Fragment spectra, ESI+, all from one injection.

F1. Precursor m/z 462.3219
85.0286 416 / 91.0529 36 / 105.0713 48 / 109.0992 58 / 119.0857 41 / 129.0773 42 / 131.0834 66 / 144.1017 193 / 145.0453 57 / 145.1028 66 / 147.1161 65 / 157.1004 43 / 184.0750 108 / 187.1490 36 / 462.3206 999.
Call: A weak lead: CAR 20:5;O, C27H43NO5, [M+H]+. Confidence 0.68. Retention 6.3 min.
Fragment ions: 85.0286 = C4H5O2+; 119.0857 = C9H11+; 144.1017 = C7H14NO2+; 147.1161 = C11H15+; 157.1004 = C12H13+; 187.1490 = C14H19+; 462.3206 = C27H44NO5+ precursor

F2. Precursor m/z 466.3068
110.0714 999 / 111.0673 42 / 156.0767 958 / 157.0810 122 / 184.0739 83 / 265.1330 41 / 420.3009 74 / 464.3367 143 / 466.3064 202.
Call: Likely His-C22:6, CCC=CCC=CCC=CCC=CCC=CCC=CCCC(=O)NC(Cc1ncc[nH]1)C(=O)O or a close isomer (C28H39N3O3, [M+H]+). Confidence 0.74. Retention 6.6 min.
Possible structures for C28H39N3O3 [M+H]+ (probability): 0.12 His-C22:6, CCC=CCC=CCC=CCC=CCC=CCC=CCCC(=O)NC(Cc1ncc[nH]1)C(=O)O; 0.88 something else
Fragment ions: 110.0714 = C5H8N3+; 156.0767 = C6H10N3O2+; 265.1330 = C17H17N2O+; 420.3009 = C27H38N3O+ (loss of CH2O2); 466.3064 = C28H40N3O3+ precursor

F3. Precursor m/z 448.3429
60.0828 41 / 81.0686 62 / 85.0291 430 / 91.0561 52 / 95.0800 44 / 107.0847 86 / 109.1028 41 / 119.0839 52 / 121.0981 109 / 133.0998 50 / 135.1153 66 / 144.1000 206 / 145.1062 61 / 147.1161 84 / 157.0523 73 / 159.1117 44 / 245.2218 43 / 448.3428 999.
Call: Best ion formula, uncertain: C27H46NO4+. This scan alone may not settle the call. Retention 7.2 min.

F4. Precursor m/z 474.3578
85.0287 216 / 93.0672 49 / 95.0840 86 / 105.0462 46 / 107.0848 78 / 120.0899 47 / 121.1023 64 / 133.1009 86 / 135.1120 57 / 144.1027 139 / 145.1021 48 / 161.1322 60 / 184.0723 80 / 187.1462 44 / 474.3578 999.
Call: Small ions: 161.1322 C12H17+, 135.1120 C5H15N2O2+, 133.1009 C10H13+, 107.0848 C8H11+, 85.0287 C4H5O2+. Retention 7.3 min.

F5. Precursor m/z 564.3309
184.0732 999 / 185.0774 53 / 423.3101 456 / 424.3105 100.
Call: Best ion formula, uncertain: C27H51NO9P+. Confidence 0.82. Retention 7.4 min.
Fragment ions: 423.3101 = C25H43O5+

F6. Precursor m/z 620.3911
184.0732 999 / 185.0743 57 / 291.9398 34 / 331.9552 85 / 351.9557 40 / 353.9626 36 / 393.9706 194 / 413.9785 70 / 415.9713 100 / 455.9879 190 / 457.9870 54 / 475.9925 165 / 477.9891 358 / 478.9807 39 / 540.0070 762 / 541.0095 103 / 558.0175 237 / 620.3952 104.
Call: Best ion formula, uncertain: C31H59NO9P+. Retention 7.5 min.

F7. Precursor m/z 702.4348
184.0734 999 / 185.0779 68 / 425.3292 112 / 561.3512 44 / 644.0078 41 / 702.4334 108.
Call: A weak lead: PS 30:3, C36H64NO10P, [M+H]+. Confidence 0.68. Retention 7.6 min.
Fragment ions: 425.3292 = C28H43NO2+•; 702.4334 = C36H65NO10P+ precursor

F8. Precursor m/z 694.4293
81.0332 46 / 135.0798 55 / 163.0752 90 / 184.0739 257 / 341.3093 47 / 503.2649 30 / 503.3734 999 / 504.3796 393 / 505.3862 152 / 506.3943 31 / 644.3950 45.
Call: Tentative formulas, best first: C34H65NO11P+ (score 0.43, explains 93%); C39H61NNaO8+ (score 0.11, explains 93%). Retention 8.1 min.

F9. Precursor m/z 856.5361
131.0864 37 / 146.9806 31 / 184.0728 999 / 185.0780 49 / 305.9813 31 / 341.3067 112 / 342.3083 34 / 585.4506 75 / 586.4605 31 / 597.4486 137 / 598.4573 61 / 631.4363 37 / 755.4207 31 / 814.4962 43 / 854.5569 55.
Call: Best ion formula, uncertain: C43H80NNaO12P+. This ion alone may not settle the call. Confidence 0.56. Retention 9.6 min.

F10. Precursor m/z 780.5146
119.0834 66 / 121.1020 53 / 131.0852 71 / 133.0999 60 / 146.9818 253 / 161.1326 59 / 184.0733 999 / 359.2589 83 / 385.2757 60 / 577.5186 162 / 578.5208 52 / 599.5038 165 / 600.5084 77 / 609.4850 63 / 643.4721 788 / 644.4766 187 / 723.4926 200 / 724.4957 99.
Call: Likely the lipid PS O-37:6 (C43H74NO9P, [M+H]+). Confidence 0.75. Retention 9.6 min.
Fragment ions: 121.1020 = C9H13+; 131.0852 = C10H11+; 161.1326 = C12H17+; 359.2589 = C23H35O3+; 577.5186 = C37H69O4+; 599.5038 = C39H67O4+; 723.4926 = C41H72O8P+ (loss of C2H3NO)

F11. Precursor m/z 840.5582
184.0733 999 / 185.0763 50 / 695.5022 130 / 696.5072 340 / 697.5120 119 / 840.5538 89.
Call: Best ion formula, uncertain: C49H79NO8P+. Confidence 0.66. Retention 9.9 min.

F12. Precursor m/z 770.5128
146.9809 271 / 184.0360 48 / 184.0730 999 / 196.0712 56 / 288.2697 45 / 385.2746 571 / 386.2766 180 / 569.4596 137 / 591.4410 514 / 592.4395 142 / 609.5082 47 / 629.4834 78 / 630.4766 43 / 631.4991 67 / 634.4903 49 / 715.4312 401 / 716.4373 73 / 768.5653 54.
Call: Best ion formula, uncertain: C45H73NO7P+. This scan alone may not settle the call. Confidence 0.82. Retention 10.1 min.
Fragment ions: 184.0360 = C4H11NO5P+; 288.2697 = C20H34N+; 385.2746 = C25H37O3+; 569.4596 = C40H59NO+•

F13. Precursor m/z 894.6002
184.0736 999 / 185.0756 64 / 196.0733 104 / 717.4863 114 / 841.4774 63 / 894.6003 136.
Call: Best ion formula, uncertain: C53H85NO8P+. Retention 10.3 min.
Fragment ions: 196.0733 = C6H15NO4P+; 717.4863 = C42H70O7P+; 894.6003 = C53H85NO8P+ precursor

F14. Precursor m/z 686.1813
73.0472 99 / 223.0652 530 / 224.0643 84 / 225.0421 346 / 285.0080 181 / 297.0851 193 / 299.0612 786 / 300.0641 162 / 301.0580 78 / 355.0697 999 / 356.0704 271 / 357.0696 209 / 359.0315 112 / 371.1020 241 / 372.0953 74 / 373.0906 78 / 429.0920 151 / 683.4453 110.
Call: Likely siloxane background ion. Confidence 0.95. Retention 10.8 min.

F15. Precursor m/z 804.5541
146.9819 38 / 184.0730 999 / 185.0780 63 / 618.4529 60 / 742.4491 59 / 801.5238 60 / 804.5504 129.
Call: Likely the lipid PC 38:7 (C46H78NO8P, [M+H]+). This scan alone may not settle the call. Confidence 0.88. Retention 10.9 min.

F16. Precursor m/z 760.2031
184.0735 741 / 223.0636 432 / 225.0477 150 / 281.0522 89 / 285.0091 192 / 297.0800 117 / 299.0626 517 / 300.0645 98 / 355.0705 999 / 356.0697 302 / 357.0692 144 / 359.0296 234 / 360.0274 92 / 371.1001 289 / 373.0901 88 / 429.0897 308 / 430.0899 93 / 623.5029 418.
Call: Likely siloxane background ion. Confidence 0.95. Retention 11.2 min.

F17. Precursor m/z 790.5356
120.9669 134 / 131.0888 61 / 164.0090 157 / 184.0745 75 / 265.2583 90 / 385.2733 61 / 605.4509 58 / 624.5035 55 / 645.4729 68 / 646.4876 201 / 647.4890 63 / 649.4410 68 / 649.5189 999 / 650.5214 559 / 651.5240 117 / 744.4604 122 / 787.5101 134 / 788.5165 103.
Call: The ion is C45H77NO8P+. Retention 12.0 min.

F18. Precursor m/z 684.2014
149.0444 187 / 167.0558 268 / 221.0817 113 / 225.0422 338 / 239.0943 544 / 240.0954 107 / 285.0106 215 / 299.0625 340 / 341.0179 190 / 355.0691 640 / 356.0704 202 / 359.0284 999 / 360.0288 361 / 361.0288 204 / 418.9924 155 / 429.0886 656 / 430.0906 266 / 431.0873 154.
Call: Likely siloxane background ion. Confidence 0.95. Retention 12.1 min.

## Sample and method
Source given for the study: food metagenome
MS platform: maXis
Run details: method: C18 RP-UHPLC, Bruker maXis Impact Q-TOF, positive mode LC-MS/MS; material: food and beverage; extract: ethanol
Title: Global Foodomics dataset 3500
